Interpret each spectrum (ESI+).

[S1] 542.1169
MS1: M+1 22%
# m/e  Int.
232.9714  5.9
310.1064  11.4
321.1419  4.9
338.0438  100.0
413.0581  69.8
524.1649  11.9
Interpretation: Tentative formulas, best first: C23H25KN3O10+, score 0.19. Retention 1410 s. Collision energy 35.

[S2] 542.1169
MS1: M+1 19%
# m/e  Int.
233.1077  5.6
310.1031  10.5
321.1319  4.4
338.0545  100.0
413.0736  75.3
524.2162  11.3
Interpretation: Precursor loses C5H7NO3 to 413.0736. Tentative formulas, best first: C26H21N3NaO9+, score 0.31. Retention 1417 s. Collision energy 35.

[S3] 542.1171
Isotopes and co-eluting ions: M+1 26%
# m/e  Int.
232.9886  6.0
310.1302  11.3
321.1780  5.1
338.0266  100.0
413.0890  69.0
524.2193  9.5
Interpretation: Tentative formulas, best first: C26H21N3NaO9+, score 0.27. Retention 1415 s. Collision energy 35.

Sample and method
Listed for the study as a whole: Petroselinum crispum, blank sample
Mass spectrometer: LTQ-FT (Thermo Fisher Scientific)
This injection: organism: Petroselinum crispum; cultivar: Paramount; tissue: shoot
Study: LC-MS analysis of parsley
